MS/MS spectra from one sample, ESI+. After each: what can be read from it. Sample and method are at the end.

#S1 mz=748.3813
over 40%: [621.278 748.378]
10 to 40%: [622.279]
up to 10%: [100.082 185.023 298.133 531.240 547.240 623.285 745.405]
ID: Formula candidates: C41H54N3O10+ 0.09. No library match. Elutes at 0.9 min.

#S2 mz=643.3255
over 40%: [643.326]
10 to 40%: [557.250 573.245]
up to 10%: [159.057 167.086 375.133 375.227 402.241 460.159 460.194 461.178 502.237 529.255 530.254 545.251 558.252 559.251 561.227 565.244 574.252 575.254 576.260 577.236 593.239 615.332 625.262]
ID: Tentative composition C30H48N6NaO6S+. A better scan would help confirm this. Estimated probability 0.76. Elutes at 0.9 min.
Peak formulas, by exact mass: m/z 530.254 C27H41NNaO6S+; m/z 545.251 C24H38N6NaO5S+; m/z 557.250 C25H38N6NaO5S+; m/z 573.245 C25H38N6NaO6S+; m/z 615.332 C29H48N6NaO5S+; m/z 643.326 C30H48N6NaO6S+ (precursor)

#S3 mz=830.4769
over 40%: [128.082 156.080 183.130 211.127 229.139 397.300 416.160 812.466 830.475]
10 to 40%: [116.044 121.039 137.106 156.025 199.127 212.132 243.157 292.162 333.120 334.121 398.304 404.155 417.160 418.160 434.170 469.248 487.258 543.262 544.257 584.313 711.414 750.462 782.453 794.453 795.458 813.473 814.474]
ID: Mass differences fit H2O to 812.466, 2 H2O to 794.453. Small ions: 128.082 C5H10N3O+. Formula: undetermined. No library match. Elutes at 1.2 min.

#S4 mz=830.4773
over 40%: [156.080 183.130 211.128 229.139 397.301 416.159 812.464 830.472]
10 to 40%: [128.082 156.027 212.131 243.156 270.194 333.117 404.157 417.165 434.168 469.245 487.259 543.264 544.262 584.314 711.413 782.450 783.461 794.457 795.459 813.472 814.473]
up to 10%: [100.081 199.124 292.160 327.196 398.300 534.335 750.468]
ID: Mass differences fit H2O to 812.464, 2 H2O to 794.457. Small ions: 128.082 C5H10N3O+. Formula: undetermined. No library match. Elutes at 1.2 min.

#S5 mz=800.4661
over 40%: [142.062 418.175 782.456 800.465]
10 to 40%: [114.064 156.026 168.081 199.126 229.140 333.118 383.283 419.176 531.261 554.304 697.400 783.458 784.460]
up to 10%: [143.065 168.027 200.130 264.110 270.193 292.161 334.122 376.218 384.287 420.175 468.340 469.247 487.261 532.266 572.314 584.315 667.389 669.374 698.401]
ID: Mass differences fit H2O to 782.456. Small ions: 168.081 C12H10N+. Formula: undetermined. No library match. Elutes at 1.3 min.

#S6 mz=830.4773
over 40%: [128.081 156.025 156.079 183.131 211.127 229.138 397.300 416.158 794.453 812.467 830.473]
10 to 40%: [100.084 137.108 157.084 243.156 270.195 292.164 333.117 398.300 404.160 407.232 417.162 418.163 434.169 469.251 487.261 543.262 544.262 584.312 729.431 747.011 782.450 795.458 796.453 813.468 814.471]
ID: Mass differences fit H2O to 812.467, 2 H2O to 794.453. Small ions: 128.081 C5H10N3O+. Formula: undetermined. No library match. Elutes at 1.3 min.

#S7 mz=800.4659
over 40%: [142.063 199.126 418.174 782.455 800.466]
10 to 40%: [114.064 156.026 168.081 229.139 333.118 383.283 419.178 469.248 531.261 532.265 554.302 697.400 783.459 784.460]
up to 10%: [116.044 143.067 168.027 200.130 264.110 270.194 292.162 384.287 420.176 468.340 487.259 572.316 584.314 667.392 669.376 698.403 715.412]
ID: Mass differences fit H2O to 782.455. Small ions: 168.081 C12H10N+. Formula: undetermined. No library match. Elutes at 1.4 min.

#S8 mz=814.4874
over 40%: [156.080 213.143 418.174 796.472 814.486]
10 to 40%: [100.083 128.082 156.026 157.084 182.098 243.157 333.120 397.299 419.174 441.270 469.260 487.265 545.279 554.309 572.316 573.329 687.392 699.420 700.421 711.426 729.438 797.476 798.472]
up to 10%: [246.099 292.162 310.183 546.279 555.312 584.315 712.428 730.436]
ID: Small ions: 128.082 C5H10N3O+. Formula: undetermined. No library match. Elutes at 1.4 min.

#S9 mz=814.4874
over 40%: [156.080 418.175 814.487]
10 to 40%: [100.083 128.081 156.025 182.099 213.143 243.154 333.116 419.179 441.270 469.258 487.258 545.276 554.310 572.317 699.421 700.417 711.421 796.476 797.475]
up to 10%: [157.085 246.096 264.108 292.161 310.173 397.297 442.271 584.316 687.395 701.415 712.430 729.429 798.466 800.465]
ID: Mass differences fit H2O to 796.476. Small ions: 128.081 C5H10N3O+. Formula: undetermined. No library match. Elutes at 1.4 min.

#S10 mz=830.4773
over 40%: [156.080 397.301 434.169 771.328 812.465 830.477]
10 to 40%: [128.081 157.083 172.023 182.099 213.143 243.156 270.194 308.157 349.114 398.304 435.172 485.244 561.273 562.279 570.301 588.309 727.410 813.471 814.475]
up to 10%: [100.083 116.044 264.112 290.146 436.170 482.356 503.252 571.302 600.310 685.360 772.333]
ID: Mass differences fit H2O to 812.465. Small ions: 128.081 C5H10N3O+. Formula: undetermined. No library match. Elutes at 1.8 min.

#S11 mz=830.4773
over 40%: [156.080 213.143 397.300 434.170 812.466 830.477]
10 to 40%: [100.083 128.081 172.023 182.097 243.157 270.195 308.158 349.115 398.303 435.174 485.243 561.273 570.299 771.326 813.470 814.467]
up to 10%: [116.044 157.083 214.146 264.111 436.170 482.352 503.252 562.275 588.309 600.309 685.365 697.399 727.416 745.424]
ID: Mass differences fit H2O to 812.466. Small ions: 128.081 C5H10N3O+. Formula: undetermined. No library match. Elutes at 1.8 min.

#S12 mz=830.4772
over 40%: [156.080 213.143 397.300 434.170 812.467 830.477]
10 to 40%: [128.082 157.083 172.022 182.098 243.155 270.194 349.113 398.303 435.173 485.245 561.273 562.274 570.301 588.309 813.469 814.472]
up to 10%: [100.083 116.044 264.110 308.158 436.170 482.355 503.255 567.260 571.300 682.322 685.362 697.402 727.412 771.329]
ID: Mass differences fit H2O to 812.467. Small ions: 128.082 C5H10N3O+. Formula: undetermined. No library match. Elutes at 1.8 min.

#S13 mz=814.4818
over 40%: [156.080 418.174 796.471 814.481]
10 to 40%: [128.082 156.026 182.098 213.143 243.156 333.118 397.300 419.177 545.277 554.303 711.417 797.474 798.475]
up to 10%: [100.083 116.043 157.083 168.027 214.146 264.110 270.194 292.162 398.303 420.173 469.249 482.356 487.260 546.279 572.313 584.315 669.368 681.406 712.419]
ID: Mass differences fit H2O to 796.471. Small ions: 128.082 C5H10N3O+. Formula: undetermined. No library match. Elutes at 1.9 min.

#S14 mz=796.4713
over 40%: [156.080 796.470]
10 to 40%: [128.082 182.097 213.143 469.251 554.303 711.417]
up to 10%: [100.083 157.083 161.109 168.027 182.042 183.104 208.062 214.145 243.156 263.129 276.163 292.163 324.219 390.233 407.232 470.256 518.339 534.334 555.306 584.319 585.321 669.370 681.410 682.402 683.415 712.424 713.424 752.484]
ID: Small ions: 156.080 C11H10N+, 128.082 C5H10N3O+. Formula: undetermined. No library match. Elutes at 2.1 min.

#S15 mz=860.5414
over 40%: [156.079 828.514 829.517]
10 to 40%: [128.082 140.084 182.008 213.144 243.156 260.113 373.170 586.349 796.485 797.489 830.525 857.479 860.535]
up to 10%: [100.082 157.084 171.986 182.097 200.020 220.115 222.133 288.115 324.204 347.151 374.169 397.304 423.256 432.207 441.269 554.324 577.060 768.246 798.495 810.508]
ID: Mass differences fit CH4O to 828.514. Small ions: 128.082 C5H10N3O+. Formula: undetermined. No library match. Elutes at 2.3 min.

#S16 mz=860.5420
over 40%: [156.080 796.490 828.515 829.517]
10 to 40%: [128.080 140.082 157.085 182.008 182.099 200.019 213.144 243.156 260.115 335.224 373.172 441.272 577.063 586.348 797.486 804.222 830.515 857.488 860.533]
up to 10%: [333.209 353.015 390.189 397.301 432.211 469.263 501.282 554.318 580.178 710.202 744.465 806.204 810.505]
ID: Mass differences fit CH4O to 828.515. Small ions: 140.082 C6H10N3O+. Formula: undetermined. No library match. Elutes at 2.3 min.

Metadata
Sample origin: Moorena bouillonii
Instrument: impact HD
Shrimp association: nonshrimp
Latitude and longitude as deposited: 13.44 N, 144.64 E
Extract: dichloromethane-methanol (2:1)
Setting: Guam
Material: cyanobacterial biomass
Study: Moorena bouillonii extracts
Accession: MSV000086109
